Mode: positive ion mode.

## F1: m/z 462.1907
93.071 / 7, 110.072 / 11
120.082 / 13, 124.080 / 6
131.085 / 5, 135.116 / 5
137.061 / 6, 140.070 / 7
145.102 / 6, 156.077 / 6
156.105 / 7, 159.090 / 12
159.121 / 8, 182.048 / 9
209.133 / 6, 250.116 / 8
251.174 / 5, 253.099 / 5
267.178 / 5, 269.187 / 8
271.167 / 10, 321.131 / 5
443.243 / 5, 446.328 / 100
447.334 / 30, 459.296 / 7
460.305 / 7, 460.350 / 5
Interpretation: Small ions: 145.102 C11H13+, 120.082 C8H10N+, 93.071 C7H9+. Formula: undetermined. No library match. RT = 4.3 min

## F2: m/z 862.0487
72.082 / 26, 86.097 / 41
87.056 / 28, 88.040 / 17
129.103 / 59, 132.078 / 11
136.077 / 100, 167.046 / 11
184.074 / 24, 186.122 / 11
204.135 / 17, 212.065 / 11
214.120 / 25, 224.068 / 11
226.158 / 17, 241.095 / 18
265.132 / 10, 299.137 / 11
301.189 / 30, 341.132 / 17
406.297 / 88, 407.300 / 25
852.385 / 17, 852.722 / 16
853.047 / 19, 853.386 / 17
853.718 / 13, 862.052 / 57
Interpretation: Small ions: 88.040 C3H6NO2+, 87.056 C3H7N2O+, 86.097 C5H12N+, 72.082 C4H10N+. Formula: undetermined. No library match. RT = 4.3 min

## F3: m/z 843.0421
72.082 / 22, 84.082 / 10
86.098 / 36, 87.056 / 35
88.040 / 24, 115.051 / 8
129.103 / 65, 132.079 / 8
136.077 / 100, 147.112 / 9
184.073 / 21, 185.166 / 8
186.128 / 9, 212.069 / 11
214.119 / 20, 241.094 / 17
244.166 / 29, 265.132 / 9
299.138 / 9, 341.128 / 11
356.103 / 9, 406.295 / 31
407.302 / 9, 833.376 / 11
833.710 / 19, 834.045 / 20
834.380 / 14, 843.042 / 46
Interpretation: Small ions: 147.112 C6H15N2O2+, 136.077 C8H10NO+, 88.040 C3H6NO2+, 87.056 C3H7N2O+, 86.098 C5H12N+, 84.082 C5H10N+, 72.082 C4H10N+. Commonly read as 136.077 (tyrosine immonium), though other structures fit. Formula: undetermined. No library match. RT = 4.3 min

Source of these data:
Organism or sample type: Mus musculus
Acquired on: maXis
Preparation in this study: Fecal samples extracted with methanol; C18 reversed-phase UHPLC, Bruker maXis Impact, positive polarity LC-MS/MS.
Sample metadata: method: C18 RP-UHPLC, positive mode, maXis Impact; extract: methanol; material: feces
Data set: SEED Mouse Fecal
